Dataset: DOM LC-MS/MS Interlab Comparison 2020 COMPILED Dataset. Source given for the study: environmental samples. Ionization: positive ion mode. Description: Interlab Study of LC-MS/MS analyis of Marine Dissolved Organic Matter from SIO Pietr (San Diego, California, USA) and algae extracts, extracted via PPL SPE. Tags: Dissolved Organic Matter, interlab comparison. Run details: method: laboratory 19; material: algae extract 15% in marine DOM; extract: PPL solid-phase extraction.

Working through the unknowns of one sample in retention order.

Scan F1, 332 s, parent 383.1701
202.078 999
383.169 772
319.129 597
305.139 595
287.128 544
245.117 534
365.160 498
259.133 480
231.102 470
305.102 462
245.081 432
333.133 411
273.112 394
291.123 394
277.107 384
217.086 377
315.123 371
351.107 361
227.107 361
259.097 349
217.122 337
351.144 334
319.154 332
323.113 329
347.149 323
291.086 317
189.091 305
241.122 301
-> C19H27O8+; most likely C19H26O8 as [M+H]+. No structure assigned.
Annotated peaks: 383.169 C19H27O8+ precursor; 365.160 C19H25O7+ (loss of H2O); 351.144 C18H23O7+ (loss of CH4O); 347.149 C19H23O6+ (loss of 2 H2O); 333.133 C18H21O6+ (loss of CH6O2); 323.113 C16H19O7+ (loss of C3H8O); 319.154 C18H23O5+ (loss of CH2O2 + H2O); 315.123 C18H19O5+ (loss of CH8O3); 305.139 C17H21O5+ (loss of C2H6O3); 305.102 C16H17O6+ (loss of C3H10O2); 291.123 C16H19O5+ (loss of C3H8O3); 287.128 C17H19O4+ (loss of C2H8O4); 277.107 C15H17O5+; 273.112 C16H17O4+; 259.133 C16H19O3+; 245.117 C15H17O3+; 241.122 C16H17O2+; 231.102 C14H15O3+; 217.122 C14H17O2+; 217.086 C13H13O3+; 189.091 C12H13O2+

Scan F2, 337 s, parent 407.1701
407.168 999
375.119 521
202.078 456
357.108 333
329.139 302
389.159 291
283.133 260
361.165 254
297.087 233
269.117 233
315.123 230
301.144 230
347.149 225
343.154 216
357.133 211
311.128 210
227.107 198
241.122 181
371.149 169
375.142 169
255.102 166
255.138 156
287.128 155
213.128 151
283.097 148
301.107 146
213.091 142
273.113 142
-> C21H27O8+; most likely C21H26O8 as [M+H]+. No structure assigned.
Annotated peaks: 407.168 C21H27O8+ precursor; 389.159 C21H25O7+ (loss of H2O); 371.149 C21H23O6+ (loss of 2 H2O); 361.165 C20H25O6+ (loss of CH2O2); 357.133 C20H21O6+ (loss of CH6O2); 347.149 C19H23O6+ (loss of C2H4O2); 343.154 C20H23O5+ (loss of CH2O2 + H2O); 329.139 C19H21O5+ (loss of C2H6O3); 315.123 C18H19O5+ (loss of C3H8O3); 311.128 C19H19O4+ (loss of C2H8O4); 301.144 C18H21O4+; 301.107 C17H17O5+; 287.128 C17H19O4+; 283.133 C18H19O3+; 273.113 C16H17O4+; 269.117 C17H17O3+; 255.138 C17H19O2+; 255.102 C16H15O3+; 241.122 C16H17O2+; 227.107 C15H15O2+; 213.128 C15H17O+; 213.091 C14H13O2+

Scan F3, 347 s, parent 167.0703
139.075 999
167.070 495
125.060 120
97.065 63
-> The ion is C9H11O3+. A better scan would help confirm this.
Annotated peaks: 167.070 C9H11O3+ precursor; 139.075 C8H11O2+ (loss of CO); 125.060 C7H9O2+ (loss of C2H2O); 97.065 C6H9O+ (loss of C3H2O2)

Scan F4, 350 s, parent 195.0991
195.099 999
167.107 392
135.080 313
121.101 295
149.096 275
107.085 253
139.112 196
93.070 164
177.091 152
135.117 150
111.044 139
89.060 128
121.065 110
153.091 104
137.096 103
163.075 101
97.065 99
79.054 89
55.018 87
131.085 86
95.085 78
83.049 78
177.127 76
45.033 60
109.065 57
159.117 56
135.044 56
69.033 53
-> C9H16NaO3+; most likely C9H16O3 as [M+Na]+. No structure assigned. This ion alone may not settle the call.
Annotated peaks: 195.099 C9H16NaO3+ precursor; 153.091 C9H13O2+ (loss of H3NaO); 137.096 C9H13O+ (loss of H3NaO2); 135.080 C9H11O+ (loss of H5NaO2); 121.065 C8H9O+ (loss of CH7NaO2); 111.044 C6H7O2+ (loss of C3H9NaO); 109.065 C7H9O+ (loss of C2H7NaO2); 107.085 C8H11+ (loss of CH5NaO3); 97.065 C6H9O+ (loss of C3H7NaO2); 95.085 C7H11+; 93.070 C7H9+; 89.060 C4H9O2+; 83.049 C5H7O+; 79.054 C6H7+; 69.033 C4H5O+; 55.018 C3H3O+; 45.033 C2H5O+

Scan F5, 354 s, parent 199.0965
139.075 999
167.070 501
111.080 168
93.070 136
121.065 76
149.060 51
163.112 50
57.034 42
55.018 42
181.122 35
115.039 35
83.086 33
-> C10H15O4+; most likely C10H14O4 as [M+H]+. No structure assigned.
Annotated peaks: 167.070 C9H11O3+ (loss of CH4O); 149.060 C9H9O2+ (loss of CH6O2); 139.075 C8H11O2+ (loss of C2H4O2); 121.065 C8H9O+ (loss of C2H6O3); 111.080 C7H11O+ (loss of C3H4O3); 93.070 C7H9+; 57.034 C3H5O+; 55.018 C3H3O+

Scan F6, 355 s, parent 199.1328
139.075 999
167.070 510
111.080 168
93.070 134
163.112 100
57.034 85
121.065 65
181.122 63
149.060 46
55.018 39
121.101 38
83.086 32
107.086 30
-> C11H19O3+; most likely C11H18O3 as [M+H]+. No structure assigned.
Annotated peaks: 181.122 C11H17O2+ (loss of H2O); 163.112 C11H15O+ (loss of 2 H2O); 139.075 C8H11O2+ (loss of C3H8O); 121.065 C8H9O+ (loss of C3H10O2); 111.080 C7H11O+ (loss of C4H8O2); 93.070 C7H9+; 57.034 C3H5O+

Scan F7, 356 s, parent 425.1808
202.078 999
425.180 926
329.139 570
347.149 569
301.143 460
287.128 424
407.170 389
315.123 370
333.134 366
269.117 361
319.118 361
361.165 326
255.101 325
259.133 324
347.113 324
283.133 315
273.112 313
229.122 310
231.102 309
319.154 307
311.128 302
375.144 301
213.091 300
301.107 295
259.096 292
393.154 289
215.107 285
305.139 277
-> C21H29O9+; most likely C21H28O9 as [M+H]+. No structure assigned.
Annotated peaks: 425.180 C21H29O9+ precursor; 407.170 C21H27O8+ (loss of H2O); 393.154 C20H25O8+ (loss of CH4O); 375.144 C20H23O7+ (loss of CH6O2); 361.165 C20H25O6+ (loss of CH2O2 + H2O); 347.149 C19H23O6+ (loss of C2H6O3); 347.113 C18H19O7+ (loss of C3H10O2); 333.134 C18H21O6+ (loss of C3H8O3); 329.139 C19H21O5+ (loss of C2H8O4); 319.154 C18H23O5+; 319.118 C17H19O6+; 315.123 C18H19O5+; 311.128 C19H19O4+; 305.139 C17H21O5+; 301.143 C18H21O4+; 287.128 C17H19O4+; 283.133 C18H19O3+; 273.112 C16H17O4+; 259.133 C16H19O3+; 259.096 C15H15O4+; 231.102 C14H15O3+; 229.122 C15H17O2+; 215.107 C14H15O2+; 213.091 C14H13O2+

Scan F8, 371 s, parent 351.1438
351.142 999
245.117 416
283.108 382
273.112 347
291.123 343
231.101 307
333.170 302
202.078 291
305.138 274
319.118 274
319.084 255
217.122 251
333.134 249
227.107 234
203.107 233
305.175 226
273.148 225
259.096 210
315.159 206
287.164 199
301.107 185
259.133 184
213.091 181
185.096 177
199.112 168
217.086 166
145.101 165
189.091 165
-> C18H23O7+; most likely C18H22O7 as [M+H]+. No structure assigned.
Annotated peaks: 351.142 C18H23O7+ precursor; 333.134 C18H21O6+ (loss of H2O); 319.118 C17H19O6+ (loss of CH4O); 305.138 C17H21O5+ (loss of CH2O2); 301.107 C17H17O5+ (loss of CH6O2); 291.123 C16H19O5+ (loss of C2H4O2); 273.148 C17H21O3+ (loss of CH2O4); 273.112 C16H17O4+ (loss of C2H6O3); 259.133 C16H19O3+ (loss of C2H4O4); 259.096 C15H15O4+ (loss of C3H8O3); 245.117 C15H17O3+; 231.101 C14H15O3+; 227.107 C15H15O2+; 217.122 C14H17O2+; 217.086 C13H13O3+; 213.091 C14H13O2+; 203.107 C13H15O2+; 199.112 C14H15O+; 189.091 C12H13O2+; 185.096 C13H13O+; 145.101 C11H13+

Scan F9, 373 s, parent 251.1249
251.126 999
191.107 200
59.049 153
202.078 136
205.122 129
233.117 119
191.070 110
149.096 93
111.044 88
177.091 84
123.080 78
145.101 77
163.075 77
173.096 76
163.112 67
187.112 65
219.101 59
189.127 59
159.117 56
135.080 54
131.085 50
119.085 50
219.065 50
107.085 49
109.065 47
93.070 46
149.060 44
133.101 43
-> C12H20NaO4+; most likely C12H20O4 as [M+Na]+. No structure assigned.
Annotated peaks: 251.126 C12H20NaO4+ precursor; 191.107 C12H15O2+ (loss of H5NaO2); 177.091 C11H13O2+ (loss of CH7NaO2); 173.096 C12H13O+ (loss of H7NaO3); 163.112 C11H15O+ (loss of CH5NaO3); 163.075 C10H11O2+ (loss of C2H9NaO2); 159.117 C12H15+ (loss of H5NaO4); 149.096 C10H13O+; 149.060 C9H9O2+; 145.101 C11H13+; 135.080 C9H11O+; 133.101 C10H13+; 131.085 C10H11+; 119.085 C9H11+; 111.044 C6H7O2+; 109.065 C7H9O+; 107.085 C8H11+; 93.070 C7H9+; 59.049 C3H7O+

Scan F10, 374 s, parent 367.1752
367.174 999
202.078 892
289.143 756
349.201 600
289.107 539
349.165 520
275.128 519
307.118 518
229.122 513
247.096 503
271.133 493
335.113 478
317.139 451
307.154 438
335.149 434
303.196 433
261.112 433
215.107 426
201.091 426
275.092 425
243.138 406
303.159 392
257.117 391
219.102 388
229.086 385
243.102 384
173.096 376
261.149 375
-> C19H27O7+; most likely C19H26O7 as [M+H]+. No structure assigned.
Annotated peaks: 367.174 C19H27O7+ precursor; 349.165 C19H25O6+ (loss of H2O); 335.149 C18H23O6+ (loss of CH4O); 317.139 C18H21O5+ (loss of CH6O2); 307.154 C17H23O5+ (loss of C2H4O2); 307.118 C16H19O6+ (loss of C3H8O); 303.159 C18H23O4+ (loss of CH2O2 + H2O); 289.143 C17H21O4+ (loss of C2H6O3); 289.107 C16H17O5+ (loss of C3H10O2); 275.128 C16H19O4+ (loss of C3H8O3); 271.133 C17H19O3+ (loss of C2H8O4); 261.149 C16H21O3+; 261.112 C15H17O4+; 257.117 C16H17O3+; 247.096 C14H15O4+; 243.138 C16H19O2+; 229.122 C15H17O2+; 219.102 C13H15O3+; 215.107 C14H15O2+; 201.091 C13H13O2+; 173.096 C12H13O+
Possible structures for C19H26O7 [M+H]+ (probability): 0.14 COC(=O)C1(O)C(=O)C2(CC=C(C)C)CC(O)C(C)(C)OC2=C1C(C)=O; 0.08 COC1C2OC(=O)C(C2C(C)C)C2(O)C3OC3C3(CC(=O)C(C)O3)C12C (in silico); 0.78 something else

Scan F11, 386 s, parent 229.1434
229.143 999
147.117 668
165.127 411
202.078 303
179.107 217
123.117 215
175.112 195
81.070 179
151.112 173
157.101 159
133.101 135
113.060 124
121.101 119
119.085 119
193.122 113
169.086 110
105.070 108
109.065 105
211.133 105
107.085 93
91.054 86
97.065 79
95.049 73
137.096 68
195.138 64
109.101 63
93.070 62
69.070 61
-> Likely the lipid FA 12:2;O2 (C12H20O4, [M+H]+).
Annotated peaks: 229.143 C12H21O4+ precursor; 211.133 C12H19O3+ (loss of H2O); 193.122 C12H17O2+ (loss of 2 H2O); 179.107 C11H15O2+ (loss of CH6O2); 175.112 C12H15O+ (loss of 3 H2O); 169.086 C9H13O3+ (loss of C3H8O); 165.127 C11H17O+ (loss of CH2O2 + H2O); 157.101 C12H13+ (loss of H8O4); 151.112 C10H15O+ (loss of C2H6O3); 147.117 C11H15+ (loss of CH6O4); 137.096 C9H13O+ (loss of C3H8O3); 133.101 C10H13+ (loss of C2H8O4); 123.117 C9H15+; 119.085 C9H11+; 113.060 C6H9O2+; 109.101 C8H13+; 109.065 C7H9O+; 107.085 C8H11+; 105.070 C8H9+; 97.065 C6H9O+; 95.049 C6H7O+; 93.070 C7H9+; 91.054 C7H7+; 81.070 C6H9+; 69.070 C5H9+

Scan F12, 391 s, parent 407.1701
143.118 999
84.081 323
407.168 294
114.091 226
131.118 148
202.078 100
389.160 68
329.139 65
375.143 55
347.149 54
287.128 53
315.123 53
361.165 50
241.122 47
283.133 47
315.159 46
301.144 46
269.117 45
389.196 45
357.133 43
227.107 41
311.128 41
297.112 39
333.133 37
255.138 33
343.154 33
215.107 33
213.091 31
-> Low-mass fragments fit 143.118 C7H15N2O+, 131.118 C6H15N2O+, 114.091 C6H12NO+, 84.081 C5H10N+. Often a marker: 84.081 (lysine or pipecolate immonium); isomers are possible. Candidate ion formulas, none certain: C14H27N6O6S+ (97% of fragment height).

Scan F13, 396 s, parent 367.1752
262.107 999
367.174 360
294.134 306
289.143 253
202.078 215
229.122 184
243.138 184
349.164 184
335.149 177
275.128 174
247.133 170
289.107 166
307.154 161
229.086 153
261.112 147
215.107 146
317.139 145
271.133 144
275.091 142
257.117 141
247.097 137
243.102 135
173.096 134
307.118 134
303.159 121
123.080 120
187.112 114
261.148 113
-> C19H27O7+; most likely C19H26O7 as [M+H]+. No structure assigned.
Annotated peaks: 367.174 C19H27O7+ precursor; 349.164 C19H25O6+ (loss of H2O); 335.149 C18H23O6+ (loss of CH4O); 317.139 C18H21O5+ (loss of CH6O2); 307.154 C17H23O5+ (loss of C2H4O2); 307.118 C16H19O6+ (loss of C3H8O); 303.159 C18H23O4+ (loss of CH2O2 + H2O); 289.143 C17H21O4+ (loss of C2H6O3); 289.107 C16H17O5+ (loss of C3H10O2); 275.128 C16H19O4+ (loss of C3H8O3); 271.133 C17H19O3+ (loss of C2H8O4); 261.148 C16H21O3+; 261.112 C15H17O4+; 257.117 C16H17O3+; 247.133 C15H19O3+; 247.097 C14H15O4+; 243.138 C16H19O2+; 229.122 C15H17O2+; 215.107 C14H15O2+; 187.112 C13H15O+; 173.096 C12H13O+

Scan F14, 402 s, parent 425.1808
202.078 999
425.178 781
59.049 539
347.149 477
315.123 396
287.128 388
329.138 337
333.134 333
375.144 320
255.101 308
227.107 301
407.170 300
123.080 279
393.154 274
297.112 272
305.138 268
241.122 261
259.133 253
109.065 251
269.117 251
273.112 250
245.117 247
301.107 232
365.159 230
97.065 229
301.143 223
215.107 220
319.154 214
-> C21H29O9+; most likely C21H28O9 as [M+H]+. No structure assigned.
Annotated peaks: 425.178 C21H29O9+ precursor; 407.170 C21H27O8+ (loss of H2O); 393.154 C20H25O8+ (loss of CH4O); 375.144 C20H23O7+ (loss of CH6O2); 365.159 C19H25O7+ (loss of C2H4O2); 347.149 C19H23O6+ (loss of C2H6O3); 333.134 C18H21O6+ (loss of C3H8O3); 329.138 C19H21O5+ (loss of C2H8O4); 319.154 C18H23O5+; 315.123 C18H19O5+; 305.138 C17H21O5+; 301.143 C18H21O4+; 297.112 C18H17O4+; 287.128 C17H19O4+; 273.112 C16H17O4+; 259.133 C16H19O3+; 245.117 C15H17O3+; 241.122 C16H17O2+; 227.107 C15H15O2+; 215.107 C14H15O2+; 109.065 C7H9O+; 97.065 C6H9O+; 59.049 C3H7O+

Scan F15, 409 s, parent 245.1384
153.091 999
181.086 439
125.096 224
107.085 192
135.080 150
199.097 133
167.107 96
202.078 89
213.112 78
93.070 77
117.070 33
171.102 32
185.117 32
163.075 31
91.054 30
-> Tentatively dimethyl 4-oxodecanedioate, COC(=O)CCCCCC(=O)CCC(=O)OC or a related isomer (C12H20O5, [M+H]+).
Annotated peaks: 213.112 C11H17O4+ (loss of CH4O); 199.097 C10H15O4+ (loss of C2H6O); 181.086 C10H13O3+ (loss of C2H8O2); 167.107 C10H15O2+ (loss of C2H6O3); 153.091 C9H13O2+ (loss of C3H8O3); 135.080 C9H11O+; 125.096 C8H13O+; 107.085 C8H11+; 93.070 C7H9+
Possible structures for C12H20O5 [M+H]+ (probability): 0.38 dimethyl 4-oxodecanedioate, COC(=O)CCCCCC(=O)CCC(=O)OC; 0.04 dimethyl 5-oxodecanedioate, COC(=O)CCCCC(=O)CCCC(=O)OC; 0.03 dimethyl 2-(3-oxobutyl)hexanedioate, COC(=O)CCCC(CCC(C)=O)C(=O)OC; 0.55 something else

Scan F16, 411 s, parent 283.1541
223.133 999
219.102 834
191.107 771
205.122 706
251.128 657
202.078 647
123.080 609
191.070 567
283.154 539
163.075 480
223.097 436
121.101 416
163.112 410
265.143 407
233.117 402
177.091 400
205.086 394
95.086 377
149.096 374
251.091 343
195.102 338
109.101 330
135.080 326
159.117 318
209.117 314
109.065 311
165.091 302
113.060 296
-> C15H23O5+; most likely C15H22O5 as [M+H]+. No structure assigned.
Annotated peaks: 283.154 C15H23O5+ precursor; 265.143 C15H21O4+ (loss of H2O); 251.128 C14H19O4+ (loss of CH4O); 233.117 C14H17O3+ (loss of CH6O2); 223.133 C13H19O3+ (loss of C2H4O2); 223.097 C12H15O4+ (loss of C3H8O); 219.102 C13H15O3+ (loss of C2H8O2); 209.117 C12H17O3+ (loss of C3H6O2); 205.122 C13H17O2+ (loss of C2H6O3); 205.086 C12H13O3+ (loss of C3H10O2); 195.102 C11H15O3+ (loss of C4H8O2); 191.107 C12H15O2+ (loss of C3H8O3); 177.091 C11H13O2+; 165.091 C10H13O2+; 163.112 C11H15O+; 163.075 C10H11O2+; 159.117 C12H15+; 149.096 C10H13O+; 135.080 C9H11O+; 113.060 C6H9O2+; 109.101 C8H13+; 109.065 C7H9O+; 95.086 C7H11+

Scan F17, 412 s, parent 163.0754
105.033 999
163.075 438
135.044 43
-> The ion is C10H11O2+. A better scan would help confirm this.
Annotated peaks: 163.075 C10H11O2+ precursor; 135.044 C8H7O2+ (loss of C2H4); 105.033 C7H5O+ (loss of C3H6O)

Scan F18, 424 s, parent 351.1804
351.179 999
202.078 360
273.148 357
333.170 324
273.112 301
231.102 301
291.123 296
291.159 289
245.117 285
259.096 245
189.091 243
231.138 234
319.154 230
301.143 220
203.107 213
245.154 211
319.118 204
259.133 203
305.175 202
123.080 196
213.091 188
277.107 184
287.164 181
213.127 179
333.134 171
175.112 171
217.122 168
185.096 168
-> C19H27O6+; most likely C19H26O6 as [M+H]+. No structure assigned. A better scan would help confirm this.
Annotated peaks: 351.179 C19H27O6+ precursor; 333.170 C19H25O5+ (loss of H2O); 319.154 C18H23O5+ (loss of CH4O); 305.175 C18H25O4+ (loss of CH2O2); 301.143 C18H21O4+ (loss of CH6O2); 291.159 C17H23O4+ (loss of C2H4O2); 291.123 C16H19O5+ (loss of C3H8O); 287.164 C18H23O3+ (loss of CH2O2 + H2O); 277.107 C15H17O5+ (loss of C4H10O); 273.148 C17H21O3+ (loss of C2H6O3); 273.112 C16H17O4+ (loss of C3H10O2); 259.133 C16H19O3+ (loss of C3H8O3); 245.154 C16H21O2+; 245.117 C15H17O3+; 231.138 C15H19O2+; 231.102 C14H15O3+; 217.122 C14H17O2+; 213.127 C15H17O+; 203.107 C13H15O2+; 189.091 C12H13O2+; 185.096 C13H13O+; 175.112 C12H15O+

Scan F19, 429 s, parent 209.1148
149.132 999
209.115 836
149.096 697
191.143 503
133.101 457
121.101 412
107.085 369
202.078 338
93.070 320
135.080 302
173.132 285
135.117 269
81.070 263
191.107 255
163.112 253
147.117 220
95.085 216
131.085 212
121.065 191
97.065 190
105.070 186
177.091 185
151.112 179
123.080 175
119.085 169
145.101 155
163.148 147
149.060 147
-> C10H18NaO3+; most likely C10H18O3 as [M+Na]+. No structure assigned.
Annotated peaks: 209.115 C10H18NaO3+ precursor; 151.112 C10H15O+ (loss of H3NaO2); 149.096 C10H13O+ (loss of H5NaO2); 135.117 C10H15+ (loss of H3NaO3); 135.080 C9H11O+ (loss of CH7NaO2); 133.101 C10H13+ (loss of H5NaO3); 131.085 C10H11+ (loss of H7NaO3); 121.065 C8H9O+ (loss of C2H9NaO2); 119.085 C9H11+ (loss of CH7NaO3); 107.085 C8H11+; 105.070 C8H9+; 97.065 C6H9O+; 95.085 C7H11+; 93.070 C7H9+; 81.070 C6H9+
